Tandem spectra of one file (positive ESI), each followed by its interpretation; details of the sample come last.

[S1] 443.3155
(81.0699 188) C6H9+
(95.0854 236) C7H11+
(107.0855 164) C8H11+
(109.1010 195) C8H13+
(119.0855 143) C9H11+
(121.1011 161) C9H13+
(145.1010 154) C11H13+
(157.1012 140) C12H13+
(159.1166 140) C12H15+
(173.0961 174) C12H13O+
(211.1477 212) C16H19+
(229.1584 252) C16H21O+
(329.2468 224) C22H33O2+ loss of C6H10O2
(335.2365 373)
(336.2396 206)
(353.2473 1000) C24H33O2+ loss of C4H10O2
(354.2506 552)
(371.2578 752) C24H35O3+ loss of C4H8O
(372.2615 364)
(389.2688 607) C24H37O4+ loss of C4H6
(390.2719 327)
(425.3081 188)
Assignment: Ion formula C28H43O4+; adduct and structure open. A better scan would help confirm this. Eluted at 4.3 min.

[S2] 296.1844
(99.0439 113) C5H7O2+ loss of C11H19NO2
(101.0596 25)
(127.0752 14)
(133.1010 44) C10H13+ loss of C6H13NO4
(135.0802 155) C9H11O+ loss of C7H15NO3
(147.0802 39)
(161.0959 18)
(163.0751 17)
(165.0910 34)
(183.1165 18)
(187.1115 15)
(197.1320 15)
(199.1115 33)
(201.1272 26)
(215.1429 87) C15H19O+ loss of CH7NO3
(225.1274 30)
(231.1377 37)
(243.1375 280) C16H19O2+ loss of 2 H2O + NH3
(244.1407 25)
(249.1480 28)
(261.1480 1000) C16H21O3+ loss of H2O + NH3
(262.1512 82)
Assignment: Tentative composition C16H26NO4+. Eluted at 4.3 min.

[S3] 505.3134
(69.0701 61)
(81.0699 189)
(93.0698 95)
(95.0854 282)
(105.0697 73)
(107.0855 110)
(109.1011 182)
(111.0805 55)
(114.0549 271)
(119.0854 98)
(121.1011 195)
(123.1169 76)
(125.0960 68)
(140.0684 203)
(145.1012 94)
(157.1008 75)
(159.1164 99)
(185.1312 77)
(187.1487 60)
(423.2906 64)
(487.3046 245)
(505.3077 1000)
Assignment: Mass differences fit H2O to 487.3046. Fragments with one fitting formula: 159.1164 C12H15+, 157.1008 C12H13+, 145.1012 C11H13+, 125.0960 C8H13O+, 123.1169 C9H15+, 121.1011 C9H13+, 119.0854 C9H11+, 114.0549 C5H8NO2+, 111.0805 C7H11O+, 109.1011 C8H13+, 107.0855 C8H11+, 105.0697 C8H9+, 95.0854 C7H11+, 93.0698 C7H9+, 81.0699 C6H9+, 69.0701 C5H9+. Eluted at 4.2 min.

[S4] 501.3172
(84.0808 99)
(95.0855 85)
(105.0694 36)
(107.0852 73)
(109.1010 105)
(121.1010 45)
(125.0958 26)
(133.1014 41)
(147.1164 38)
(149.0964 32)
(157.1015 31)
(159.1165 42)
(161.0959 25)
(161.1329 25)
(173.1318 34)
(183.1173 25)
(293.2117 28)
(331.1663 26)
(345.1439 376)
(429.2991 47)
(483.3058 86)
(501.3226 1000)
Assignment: Mass differences fit H2O to 483.3058. Fragments with one fitting formula: 173.1318 C13H17+, 161.1329 C12H17+, 159.1165 C12H15+, 157.1015 C12H13+, 149.0964 C10H13O+, 147.1164 C11H15+, 133.1014 C10H13+, 125.0958 C8H13O+, 121.1010 C9H13+, 109.1010 C8H13+, 107.0852 C8H11+, 105.0694 C8H9+, 95.0855 C7H11+, 84.0808 C5H10N+. Commonly read as 84.0808 (lysine or pipecolate immonium), though other structures fit. Eluted at 4.3 min.

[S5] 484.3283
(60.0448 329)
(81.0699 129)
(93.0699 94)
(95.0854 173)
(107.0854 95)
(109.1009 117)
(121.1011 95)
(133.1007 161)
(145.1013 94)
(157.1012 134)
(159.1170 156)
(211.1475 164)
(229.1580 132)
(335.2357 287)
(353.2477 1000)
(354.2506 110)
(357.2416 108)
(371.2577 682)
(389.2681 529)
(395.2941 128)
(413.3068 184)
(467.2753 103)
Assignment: Fragments with one fitting formula: 159.1170 C12H15+, 157.1012 C12H13+, 145.1013 C11H13+, 133.1007 C10H13+, 121.1011 C9H13+, 109.1009 C8H13+, 107.0854 C8H11+, 95.0854 C7H11+, 93.0699 C7H9+, 81.0699 C6H9+, 60.0448 C2H6NO+. Eluted at 4.3 min.

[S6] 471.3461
(67.0543 68) C5H7+
(81.0696 227) C6H9+
(93.0693 165) C7H9+
(95.0850 232) C7H11+
(105.0694 98) C8H9+
(107.0854 323) C8H11+
(109.1011 388) C8H13+
(119.0847 167) C9H11+
(121.1003 233) C9H13+
(123.0792 67)
(123.1157 76)
(133.1003 178) C10H13+
(145.0999 90)
(147.1160 70) C11H15+
(157.1002 72) C12H13+
(159.1165 97) C12H15+
(171.1160 65) C13H15+
(211.1457 77)
(293.2220 65)
(353.2453 65)
(453.2586 1000)
(454.2571 158)
Assignment: Ion formula C30H47O4+; adduct and structure open. Eluted at 4.3 min.

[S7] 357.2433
(81.0699 158) C6H9+
(93.0698 156) C7H9+
(95.0855 186) C7H11+
(105.0699 115) C8H9+
(107.0855 116) C8H11+
(109.1011 71) C8H13+
(119.0857 67) C9H11+
(133.1011 67) C10H13+
(145.1018 68) C11H13+
(159.1167 129) C12H15+ loss of C11H18O3
(171.1167 150) C13H15+ loss of C10H18O3
(185.1325 144) C14H17+ loss of C9H16O3
(197.1319 117) C15H17+ loss of C8H16O3
(199.1483 57) C15H19+ loss of C8H14O3
(213.1274 127) C15H17O+ loss of C8H16O2
(229.1226 69) C15H17O2+ loss of C8H16O
(231.1388 68) C15H19O2+ loss of C8H14O
(317.1056 533)
(321.2200 289) C23H29O+ loss of 2 H2O
(335.1159 1000)
(339.2318 600) C23H31O2+ loss of H2O
(357.2401 482) precursor
Assignment: Tentative composition C23H33O3+. This spectrum alone may not be enough to confirm it. Eluted at 4.2 min.

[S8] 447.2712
(69.0701 31) C5H9+
(81.0700 59) C6H9+
(93.0697 36) C7H9+
(95.0854 83) C7H11+
(105.0697 31) C8H9+
(107.0854 59) C8H11+
(109.1009 68) C8H13+
(119.0854 39) C9H11+
(121.1011 68) C9H13+
(133.1011 41) C10H13+
(145.1008 48) C11H13+
(147.1167 38) C11H15+
(149.0596 30) C9H9O2+
(159.1165 42) C12H15+
(171.1163 30) C13H15+
(185.1319 30) C14H17+
(276.1668 54)
(393.2787 50)
(411.2896 94)
(428.2889 33)
(429.3024 134)
(447.2709 1000) precursor
Assignment: Ion C24H40NaO6+, likely [M+Na]+ of C24H40O6; structure open. Eluted at 4.3 min.

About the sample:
Source: Rattus norvegicus
Mass spectrometer: maXis
Material: feces
Method: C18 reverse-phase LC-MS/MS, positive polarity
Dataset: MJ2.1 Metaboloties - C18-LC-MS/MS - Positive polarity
